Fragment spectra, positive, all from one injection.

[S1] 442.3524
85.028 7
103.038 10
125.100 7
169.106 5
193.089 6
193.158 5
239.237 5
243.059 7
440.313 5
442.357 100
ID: Low-mass fragments fit 103.038 C4H7O3+, 85.028 C4H5O2+. Retention 349 s.

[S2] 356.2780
106.050 14 C3H8NO3+
107.072 100
169.081 10
187.027 33
273.190 12
275.258 33 C16H35O3+
291.190 11
292.238 10
310.307 11
337.243 19
ID: Ion formula probably C20H38NO4+. A better scan would help confirm this. Confidence 0.82. Retention 351 s.

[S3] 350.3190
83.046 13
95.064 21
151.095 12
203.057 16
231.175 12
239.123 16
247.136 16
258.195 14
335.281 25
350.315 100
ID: Ion formula probably C21H40N3O+. A better scan would help confirm this. Retention 357 s.

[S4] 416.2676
125.062 12
143.076 6
151.096 9 C6H15O4+
152.092 7 C5H14NO4+
319.284 100 C18H39O4+
320.288 17
321.291 13
336.309 24
337.312 6
398.295 9
ID: [M+NH4]+ of C18H38O7S; a weak lead is 2-[2-(2-dodecoxyethoxy)ethoxy]ethyl hydrogen sulfate, CCCCCCCCCCCCOCCOCCOCCOS(=O)(=O)O or something close to it. A better scan would help confirm this. Confidence 0.56. Retention 358 s.
Ranked candidates for C18H38O7S [M+NH4]+: 2-[2-(2-dodecoxyethoxy)ethoxy]ethyl hydrogen sulfate, CCCCCCCCCCCCOCCOCCOCCOS(=O)(=O)O (0.56) | other (0.44)

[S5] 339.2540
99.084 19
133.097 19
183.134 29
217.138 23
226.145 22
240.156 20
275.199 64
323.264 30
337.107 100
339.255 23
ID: Ion formula probably C20H35O4+. A better scan would help confirm this. Much of the strong signal is not assigned to this ion. Retention 362 s.

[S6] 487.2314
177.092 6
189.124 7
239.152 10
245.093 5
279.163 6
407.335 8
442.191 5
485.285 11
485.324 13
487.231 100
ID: No annotation. Retention 364 s.

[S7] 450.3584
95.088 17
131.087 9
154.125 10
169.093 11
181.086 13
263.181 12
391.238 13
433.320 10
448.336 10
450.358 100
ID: Ion formula probably C27H48NO4+. Retention 378 s.

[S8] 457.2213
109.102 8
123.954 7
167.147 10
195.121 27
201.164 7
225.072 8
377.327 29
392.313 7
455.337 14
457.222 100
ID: Ion formula probably C26H33O7+. Retention 387 s.

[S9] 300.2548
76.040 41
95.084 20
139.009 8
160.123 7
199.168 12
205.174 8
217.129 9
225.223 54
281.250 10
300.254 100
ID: Ion formula probably C17H34NO3+. Retention 389 s.

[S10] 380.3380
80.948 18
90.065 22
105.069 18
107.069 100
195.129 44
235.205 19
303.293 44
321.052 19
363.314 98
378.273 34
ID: Ion formula probably C20H46NO5+. A better scan would help confirm this. Much of the strong signal is not assigned to this ion. Retention 405 s.

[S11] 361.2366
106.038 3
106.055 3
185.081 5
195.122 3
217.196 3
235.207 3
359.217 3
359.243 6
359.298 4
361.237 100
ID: Ion formula probably C22H33O4+. Retention 411 s.

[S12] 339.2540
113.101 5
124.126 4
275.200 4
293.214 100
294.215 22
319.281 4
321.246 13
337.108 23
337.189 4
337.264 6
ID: Composition C20H35O4+; not identified further. A better scan would help confirm this. Retention 411 s.

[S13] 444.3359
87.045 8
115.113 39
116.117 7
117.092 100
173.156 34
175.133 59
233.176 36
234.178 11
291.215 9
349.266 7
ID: Low-mass fragments fit 115.113 C7H15O+, 87.045 C4H7O2+. Retention 474 s.

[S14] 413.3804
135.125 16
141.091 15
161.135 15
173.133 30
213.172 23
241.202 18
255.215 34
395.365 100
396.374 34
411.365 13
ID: Low-mass fragments fit 173.133 C13H17+. Retention 477 s.

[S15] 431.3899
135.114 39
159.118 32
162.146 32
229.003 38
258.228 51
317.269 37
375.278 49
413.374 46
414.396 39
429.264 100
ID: Ion formula probably C29H51O2+. A better scan would help confirm this. Much of the strong signal is not assigned to this ion. Retention 478 s.

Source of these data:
Organism or sample type: Homo sapiens
Instrument: maXis
Preparation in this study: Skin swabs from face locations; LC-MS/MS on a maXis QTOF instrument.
This injection: time: end of washout, week 4; treatment: no cleanser (washout, water only); material: facial skin swab
Dataset: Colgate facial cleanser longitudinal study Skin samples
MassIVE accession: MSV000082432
